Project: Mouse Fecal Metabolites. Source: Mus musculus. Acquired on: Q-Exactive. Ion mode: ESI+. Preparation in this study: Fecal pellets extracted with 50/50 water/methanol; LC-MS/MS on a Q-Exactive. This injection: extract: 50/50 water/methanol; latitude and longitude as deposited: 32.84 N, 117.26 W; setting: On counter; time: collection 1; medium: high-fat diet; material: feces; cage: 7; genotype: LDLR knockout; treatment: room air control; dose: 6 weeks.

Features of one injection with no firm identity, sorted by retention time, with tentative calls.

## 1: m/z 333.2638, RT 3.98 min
67.055[47] = C5H7+
69.070[18] = C5H9+
81.070[76] = C6H9+
85.101[30] = C6H13+
93.070[17] = C7H9+
95.086[71] = C7H11+
107.086[19] = C8H11+
109.101[36] = C8H13+
113.096[41] = C7H13O+
121.101[20] = C9H13+
123.117[31] = C9H15+
133.101[22] = C10H13+
137.133[17] = C10H17+
149.096[18] = C10H13O+
149.133[27] = C11H17+
261.221[18] = C18H29O+
279.232[100] = C18H31O2+
280.235[24]
Assignment: Likely formula C18H36O5 ([M+H]+, ion C18H37O5+). A better scan would help confirm this.

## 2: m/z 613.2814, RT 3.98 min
126.022[45] = C2H8NO3S+
159.117[8] = C12H15+
199.149[9] = C15H19+
208.064[15] = C7H14NO4S+
209.133[18]
213.164[9] = C16H21+
227.143[16] = C16H19O+
227.179[8] = C17H23+
319.242[25]
337.252[55]
338.256[16]
462.268[100]
463.271[33]
464.269[7] = C22H42NO7S+
480.278[31]
481.282[10]
498.289[18] = C23H48NO6S2+
516.300[6] = C26H46NO7S+
Assignment: Tentatively 3-Sulfocholyltaurine, CC(CCC(=O)NCCS(=O)(=O)O)C1CCC2C3C(O)CC4CC(OS(=O)(=O)O)CCC4(C)C3CC(O)C12C or a related isomer (C26H45NO10S2, [M+NH4]+). Class: Steroids and steroid derivatives.
Possible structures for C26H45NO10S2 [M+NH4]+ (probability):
- 3-Sulfocholyltaurine, CC(CCC(=O)NCCS(=O)(=O)O)C1CCC2C3C(O)CC4CC(OS(=O)(=O)O)CCC4(C)C3CC(O)C12C: 28%
- CC(CCC(=O)NCCS(=O)(=O)O)C1CCC2C3C(OS(=O)(=O)O)CC4CC(O)CCC4(C)C3CC(O)C12C: 14%
- CC(CCC(=O)NCCS(=O)(=O)O)C1CCC2C3C(O)CC4CC(O)CCC4(C)C3CC(OS(=O)(=O)O)C12C (in silico): 3%
- none of these: 55%

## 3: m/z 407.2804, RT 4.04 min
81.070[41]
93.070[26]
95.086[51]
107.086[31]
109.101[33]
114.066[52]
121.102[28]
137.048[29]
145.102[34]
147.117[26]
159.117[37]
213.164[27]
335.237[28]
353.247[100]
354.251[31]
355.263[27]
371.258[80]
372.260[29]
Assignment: Mass differences fit 2 H2O to 371.258, 3 H2O to 353.247. Fragments with one fitting formula: 159.117 C12H15+, 147.117 C11H15+, 145.102 C11H13+, 121.102 C9H13+, 109.101 C8H13+, 107.086 C8H11+, 95.086 C7H11+, 93.070 C7H9+, 81.070 C6H9+.

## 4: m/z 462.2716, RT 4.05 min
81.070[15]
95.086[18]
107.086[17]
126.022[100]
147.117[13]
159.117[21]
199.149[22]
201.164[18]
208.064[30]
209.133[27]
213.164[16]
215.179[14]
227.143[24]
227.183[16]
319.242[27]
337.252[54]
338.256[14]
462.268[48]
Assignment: Fragments with one fitting formula: 159.117 C12H15+, 147.117 C11H15+, 107.086 C8H11+, 95.086 C7H11+, 81.070 C6H9+.

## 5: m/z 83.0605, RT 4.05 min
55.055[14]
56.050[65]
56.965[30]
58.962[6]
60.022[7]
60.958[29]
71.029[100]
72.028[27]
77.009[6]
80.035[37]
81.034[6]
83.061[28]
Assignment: Ion formula C4H7N2+; adduct and structure open. A better scan would help confirm this. Much of the strong signal is not assigned to this ion.

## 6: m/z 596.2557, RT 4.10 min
107.086[9] = C8H11+
126.022[85] = C2H8NO3S+
159.117[14] = C12H15+
199.148[15] = C15H19+
208.064[26] = C7H14NO4S+
209.133[31] = C16H17+
213.164[15] = C16H21+
227.143[27] = C16H19O+
227.179[12] = C17H23+
241.195[9] = C18H25+
319.242[36] = C24H31+
320.245[9]
337.252[71] = C24H33O+
338.255[19]
462.268[100]
463.271[35]
464.275[11]
480.278[10]
Assignment: Tentatively 3-Sulfocholyltaurine, CC(CCC(=O)NCCS(=O)(=O)O)C1CCC2C3C(O)CC4CC(OS(=O)(=O)O)CCC4(C)C3CC(O)C12C or a related isomer (C26H45NO10S2, [M+H]+). Class: Steroids and steroid derivatives.
Possible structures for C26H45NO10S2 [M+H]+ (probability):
- 3-Sulfocholyltaurine, CC(CCC(=O)NCCS(=O)(=O)O)C1CCC2C3C(O)CC4CC(OS(=O)(=O)O)CCC4(C)C3CC(O)C12C: 40%
- CC(CCC(=O)NCCS(=O)(=O)O)C1CCC2C3C(OS(=O)(=O)O)CC4CC(O)CCC4(C)C3CC(O)C12C: 13%
- CC(CCC(=O)NCCS(=O)(=O)O)C1CCC2C3C(OS(=O)(=O)O)C(O)C4CC(O)CCC4(C)C3CCC12C: 6%
- none of these: 41%

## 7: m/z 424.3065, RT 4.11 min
81.071[16] = C6H9+
95.086[18] = C7H11+
107.086[16] = C8H11+
121.101[16] = C9H13+
133.101[16] = C10H13+
145.101[16] = C11H13+
147.117[18] = C11H15+
159.117[32] = C12H15+
161.133[18] = C12H17+
335.237[21] = C24H31O+
337.252[16]
353.248[64] = C24H33O2+
354.251[21]
355.263[94]
371.258[100] = C24H35O3+
372.262[29]
373.274[48]
389.269[27] = C24H37O4+
Assignment: Tentatively 3-alpha-7-beta-12-keto, CC(CCC(=O)O)C1CCC2C3C(O)CC4CC(O)CCC4(C)C3CC(=O)C12C or a related isomer (C24H38O5, [M+NH4]+).
Possible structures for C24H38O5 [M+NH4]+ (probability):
- 3-alpha-7-beta-12-keto, CC(CCC(=O)O)C1CCC2C3C(O)CC4CC(O)CCC4(C)C3CC(=O)C12C: 42%
- 6alpha,7alpha-Dihydroxy-3-oxo-5beta-cholan-24-oic Acid, CC(CCC(=O)O)C1CCC2C3C(O)C(O)C4CC(=O)CCC4(C)C3CCC12C: 11%
- 6beta,12alpha-Dihydroxy-3-oxo-5beta-cholan-24-oic Acid, CC(CCC(=O)O)C1CCC2C3CC(O)C4CC(=O)CCC4(C)C3CC(O)C12C: 5%
- CC(CCC(=O)O)C1CCC2C3CCC4CC(O)CC(=O)C4(C)C3CC(O)C12C: 4%
- CC(CCC(=O)O)C1CCC2C3OC(=O)CC4CC(O)CCC4(C)C3CCC12C: 3%
- none of these: 35%

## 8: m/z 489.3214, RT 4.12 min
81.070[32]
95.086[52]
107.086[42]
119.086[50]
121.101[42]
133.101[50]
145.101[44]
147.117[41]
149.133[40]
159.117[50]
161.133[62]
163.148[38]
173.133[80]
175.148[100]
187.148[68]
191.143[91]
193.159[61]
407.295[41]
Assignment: Fragments with one fitting formula: 173.133 C13H17+, 163.148 C12H19+, 161.133 C12H17+, 159.117 C12H15+, 149.133 C11H17+, 147.117 C11H15+, 145.101 C11H13+, 133.101 C10H13+, 121.101 C9H13+, 119.086 C9H11+, 107.086 C8H11+, 95.086 C7H11+, 81.070 C6H9+.

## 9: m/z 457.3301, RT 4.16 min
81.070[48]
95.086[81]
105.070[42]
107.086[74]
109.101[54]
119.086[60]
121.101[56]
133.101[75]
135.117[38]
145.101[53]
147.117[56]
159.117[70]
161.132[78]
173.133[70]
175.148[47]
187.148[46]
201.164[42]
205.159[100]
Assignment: Ranked ion formulas (unconfirmed): C24H45N2O6+ (score 0.10, explains 100%). Fragments with one fitting formula: 173.133 C13H17+, 161.132 C12H17+, 159.117 C12H15+, 147.117 C11H15+, 145.101 C11H13+, 135.117 C10H15+, 133.101 C10H13+, 121.101 C9H13+, 119.086 C9H11+, 109.101 C8H13+, 107.086 C8H11+, 105.070 C8H9+, 95.086 C7H11+, 81.070 C6H9+.

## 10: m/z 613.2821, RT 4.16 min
126.022[42] = C2H8NO3S+
159.117[8] = C12H15+
199.148[8] = C15H19+
208.064[17] = C7H14NO4S+
209.132[19]
213.164[9] = C16H21+
227.143[18] = C16H19O+
227.178[8] = C17H23+
319.241[24]
320.245[7]
337.252[51]
338.255[13]
462.267[100]
463.271[32]
480.278[31]
481.282[12]
498.289[17] = C23H48NO6S2+
516.299[7] = C26H46NO7S+
Assignment: Tentatively 3-Sulfocholyltaurine, CC(CCC(=O)NCCS(=O)(=O)O)C1CCC2C3C(O)CC4CC(OS(=O)(=O)O)CCC4(C)C3CC(O)C12C or a related isomer (C26H45NO10S2, [M+NH4]+).
Possible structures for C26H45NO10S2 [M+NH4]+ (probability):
- 3-Sulfocholyltaurine, CC(CCC(=O)NCCS(=O)(=O)O)C1CCC2C3C(O)CC4CC(OS(=O)(=O)O)CCC4(C)C3CC(O)C12C: 28%
- CC(CCC(=O)NCCS(=O)(=O)O)C1CCC2C3C(OS(=O)(=O)O)CC4CC(O)CCC4(C)C3CC(O)C12C: 14%
- CC(CCC(=O)NCCS(=O)(=O)O)C1CCC2C3C(O)CC4CC(O)CCC4(C)C3CC(OS(=O)(=O)O)C12C (in silico): 3%
- none of these: 55%

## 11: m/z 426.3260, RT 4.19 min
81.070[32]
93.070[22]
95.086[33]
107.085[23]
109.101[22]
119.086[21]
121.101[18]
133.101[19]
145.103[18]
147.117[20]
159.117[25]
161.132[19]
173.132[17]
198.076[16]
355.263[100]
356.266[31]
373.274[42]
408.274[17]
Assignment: Fragments with one fitting formula: 173.132 C13H17+, 161.132 C12H17+, 159.117 C12H15+, 147.117 C11H15+, 133.101 C10H13+, 121.101 C9H13+, 119.086 C9H11+, 109.101 C8H13+, 107.085 C8H11+, 95.086 C7H11+, 93.070 C7H9+, 81.070 C6H9+.

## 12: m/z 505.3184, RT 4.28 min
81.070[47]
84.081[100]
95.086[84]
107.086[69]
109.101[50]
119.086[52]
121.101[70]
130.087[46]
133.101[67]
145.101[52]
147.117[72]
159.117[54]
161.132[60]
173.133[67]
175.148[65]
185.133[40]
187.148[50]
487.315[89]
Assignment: Fragments with one fitting formula: 173.133 C13H17+, 161.132 C12H17+, 159.117 C12H15+, 147.117 C11H15+, 145.101 C11H13+, 133.101 C10H13+, 121.101 C9H13+, 119.086 C9H11+, 109.101 C8H13+, 107.086 C8H11+, 95.086 C7H11+, 84.081 C5H10N+, 81.070 C6H9+. Possible markers: 84.081 (lysine or pipecolate immonium).

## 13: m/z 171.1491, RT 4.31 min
55.055[9] = C4H7+
67.055[9] = C5H7+
69.071[7] = C5H9+
72.045[66] = C3H6NO+
83.086[27] = C6H11+
89.071[99] = C3H9N2O+
98.984[11]
100.112[10] = C6H14N+
109.102[9] = C8H13+
122.019[19]
148.977[10]
150.014[39]
171.149[100] = precursor
Assignment: Tentatively 3-Cyclohexyl-1,1-dimethylurea, CN(C)C(=O)NC1CCCCC1 (C9H18N2O, [M+H]+).
Possible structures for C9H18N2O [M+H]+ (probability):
- 3-Cyclohexyl-1,1-dimethylurea, CN(C)C(=O)NC1CCCCC1: 62%
- none of these: 38%

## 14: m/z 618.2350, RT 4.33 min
70.066[6] = C4H8N+
86.096[9] = C5H12N+
116.072[6]
148.004[100]
148.076[18] = C9H10NO+
166.089[6] = C6H16NO2S+
395.256[28]
396.259[9]
484.248[15]
485.259[5]
502.261[15]
503.272[6]
520.272[23] = C26H43NNaO6S+
521.277[8]
538.290[7]
Assignment: Tentatively 3-Sulfocholyltaurine, CC(CCC(=O)NCCS(=O)(=O)O)C1CCC2C3C(O)CC4CC(OS(=O)(=O)O)CCC4(C)C3CC(O)C12C or a related isomer (C26H45NO10S2, [M+Na]+). Class: Steroids and steroid derivatives.
Possible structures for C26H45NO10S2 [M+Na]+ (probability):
- 3-Sulfocholyltaurine, CC(CCC(=O)NCCS(=O)(=O)O)C1CCC2C3C(O)CC4CC(OS(=O)(=O)O)CCC4(C)C3CC(O)C12C: 13%
- CC(CCC(=O)NCCS(=O)(=O)O)C1CCC2C3C(OS(=O)(=O)O)CC4CC(O)CCC4(C)C3CC(O)C12C: 9%
- CC(CCC(=O)NCCS(=O)(=O)O)C1CCC2C3C(OS(=O)(=O)O)C(O)C4CC(O)CCC4(C)C3CCC12C: 7%
- none of these: 71%

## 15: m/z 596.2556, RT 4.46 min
107.086[8] = C8H11+
126.022[79] = C2H8NO3S+
159.117[12] = C12H15+
199.148[15] = C15H19+
208.064[23] = C7H14NO4S+
209.133[30] = C16H17+
211.148[8] = C16H19+
213.164[14] = C16H21+
227.143[24] = C16H19O+
227.178[10] = C17H23+
319.241[32] = C24H31+
320.245[9]
337.252[69] = C24H33O+
338.255[20]
462.267[100]
463.271[34]
464.279[13]
480.279[11]
Assignment: Tentatively 3-Sulfocholyltaurine, CC(CCC(=O)NCCS(=O)(=O)O)C1CCC2C3C(O)CC4CC(OS(=O)(=O)O)CCC4(C)C3CC(O)C12C or a related isomer (C26H45NO10S2, [M+H]+).
Possible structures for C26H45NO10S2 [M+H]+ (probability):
- 3-Sulfocholyltaurine, CC(CCC(=O)NCCS(=O)(=O)O)C1CCC2C3C(O)CC4CC(OS(=O)(=O)O)CCC4(C)C3CC(O)C12C: 40%
- CC(CCC(=O)NCCS(=O)(=O)O)C1CCC2C3C(OS(=O)(=O)O)CC4CC(O)CCC4(C)C3CC(O)C12C: 13%
- CC(CCC(=O)NCCS(=O)(=O)O)C1CCC2C3C(OS(=O)(=O)O)C(O)C4CC(O)CCC4(C)C3CCC12C: 6%
- none of these: 41%

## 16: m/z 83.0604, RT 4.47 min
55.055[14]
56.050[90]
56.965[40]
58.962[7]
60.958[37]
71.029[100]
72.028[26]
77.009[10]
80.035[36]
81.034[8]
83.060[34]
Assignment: Ion formula C4H7N2+; adduct and structure open. A better scan would help confirm this. Much of the strong signal is not assigned to this ion.

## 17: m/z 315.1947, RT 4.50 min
67.055[27] = C5H7+
69.070[45] = C5H9+
81.070[54] = C6H9+
83.086[42] = C6H11+
93.070[21] = C7H9+
95.085[62] = C7H11+
97.101[41] = C7H13+
107.085[22] = C8H11+
109.101[37] = C8H13+
121.101[38] = C9H13+
123.117[22] = C9H15+
133.101[24] = C10H13+
135.117[24] = C10H15+
147.117[22] = C11H15+
149.096[31] = C10H13O+
149.132[21] = C11H17+
269.189[24] = C19H25O+
315.195[100] = precursor
Assignment: Tentative composition C20H27O3+.
Possible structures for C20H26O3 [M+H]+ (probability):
- 12-Oxograndiflorenic acid, C=C1CC23CCC4C(C)(C(=O)O)CCCC4(C)C2=CC(=O)C1C3: 6%
- Momilactone A, C=CC1(C)CCC2C(=CC3OC(=O)C4(C)C(=O)CCC2(C)C34)C1: 4%
- none of these: 90%

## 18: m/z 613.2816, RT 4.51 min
126.022[41] = C2H8NO3S+
159.117[8] = C12H15+
199.148[9] = C15H19+
208.064[15] = C7H14NO4S+
209.133[13]
213.164[8] = C16H21+
227.143[20] = C16H19O+
319.242[24]
320.245[7]
337.252[51]
338.255[13]
462.267[100]
463.271[34]
464.269[8]
480.278[35]
481.282[13]
498.289[19] = C23H48NO6S2+
499.291[7]
Assignment: Tentatively 3-Sulfocholyltaurine, CC(CCC(=O)NCCS(=O)(=O)O)C1CCC2C3C(O)CC4CC(OS(=O)(=O)O)CCC4(C)C3CC(O)C12C or a related isomer (C26H45NO10S2, [M+NH4]+). Class: Steroids and steroid derivatives.
Possible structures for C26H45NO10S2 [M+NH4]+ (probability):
- 3-Sulfocholyltaurine, CC(CCC(=O)NCCS(=O)(=O)O)C1CCC2C3C(O)CC4CC(OS(=O)(=O)O)CCC4(C)C3CC(O)C12C: 28%
- CC(CCC(=O)NCCS(=O)(=O)O)C1CCC2C3C(OS(=O)(=O)O)CC4CC(O)CCC4(C)C3CC(O)C12C: 14%
- CC(CCC(=O)NCCS(=O)(=O)O)C1CCC2C3C(O)CC4CC(O)CCC4(C)C3CC(OS(=O)(=O)O)C12C (in silico): 3%
- none of these: 55%

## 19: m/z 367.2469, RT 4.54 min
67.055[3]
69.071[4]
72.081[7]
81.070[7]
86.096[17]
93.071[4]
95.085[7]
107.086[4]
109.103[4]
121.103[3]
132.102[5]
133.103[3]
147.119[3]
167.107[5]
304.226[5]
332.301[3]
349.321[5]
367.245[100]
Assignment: Fragments with one fitting formula: 109.103 C8H13+, 107.086 C8H11+, 95.085 C7H11+, 93.071 C7H9+, 86.096 C5H12N+, 81.070 C6H9+, 72.081 C4H10N+, 69.071 C5H9+, 67.055 C5H7+. Possible markers: 86.096 (leucine or isoleucine immonium).

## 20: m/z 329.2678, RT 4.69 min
67.055[47] = C5H7+
81.070[76] = C6H9+
85.101[27] = C6H13+
93.070[21] = C7H9+
95.085[73] = C7H11+
98.984[100]
107.085[20] = C8H11+
109.101[38] = C8H13+
113.096[35] = C7H13O+
121.101[26] = C9H13+
123.117[22] = C9H15+
133.101[26] = C10H13+
137.133[18] = C10H17+
147.117[19] = C11H15+
149.132[22] = C11H17+
261.221[18] = C18H29O+
279.231[46] = C18H31O2+
293.251[20]
Assignment: Ion formula C19H37O4+; adduct and structure open. Class: Fatty Acyls.

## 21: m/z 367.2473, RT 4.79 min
69.070[6] = C5H9+
72.082[4]
81.070[8] = C6H9+
93.071[5] = C7H9+
95.085[7] = C7H11+
109.101[5] = C8H13+
121.103[6]
123.044[14] = C7H7O2+
131.087[4]
133.103[4]
147.119[4]
149.060[8] = C9H9O2+
163.076[8] = C10H11O2+
183.186[9]
331.227[8]
336.264[5]
349.321[5]
367.245[100] = precursor
Assignment: Tentative composition C19H36NaO5+. This ion alone may not settle the call.

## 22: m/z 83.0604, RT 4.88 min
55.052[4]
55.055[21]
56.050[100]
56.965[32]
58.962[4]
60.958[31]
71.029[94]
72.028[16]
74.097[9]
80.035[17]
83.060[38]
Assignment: Ion formula C4H7N2+; adduct and structure open. A better scan would help confirm this. Much of the strong signal is not assigned to this ion.

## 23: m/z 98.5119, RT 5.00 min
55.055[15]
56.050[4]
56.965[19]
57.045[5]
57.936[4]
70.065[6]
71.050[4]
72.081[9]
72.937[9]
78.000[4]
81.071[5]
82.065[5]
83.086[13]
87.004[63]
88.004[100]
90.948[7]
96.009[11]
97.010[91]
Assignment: No confident match or formula.

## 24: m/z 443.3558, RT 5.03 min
81.070[42] = C6H9+
95.085[100] = C7H11+
107.086[54] = C8H11+
109.101[61] = C8H13+
119.086[52] = C9H11+
121.101[77] = C9H13+
133.101[62] = C10H13+
135.117[38] = C10H15+
147.117[45] = C11H15+
149.133[61] = C11H17+
159.117[37] = C12H15+
161.132[38] = C12H17+
173.133[37] = C13H17+
175.148[47] = C13H19+
177.164[93] = C13H21+
189.164[60] = C14H21+
203.180[37] = C15H23+
425.343[47] = C29H45O2+
Assignment: Likely formula C29H46O3 ([M+H]+, ion C29H47O3+).

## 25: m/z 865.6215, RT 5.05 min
81.070[9] = C6H9+
95.085[14] = C7H11+
107.086[10] = C8H11+
121.101[12] = C9H13+
135.117[11] = C10H15+
147.117[10] = C11H15+
149.133[22] = C11H17+
161.132[13] = C12H17+
173.133[9] = C13H17+
175.148[22] = C13H19+
177.164[18] = C13H21+
187.148[10] = C14H19+
189.164[12] = C14H21+
215.179[10] = C16H23+
339.267[13]
357.279[100]
358.282[26]
409.310[12]
Assignment: Tentative composition C50H86N2NaO8+. This ion alone may not settle the call.
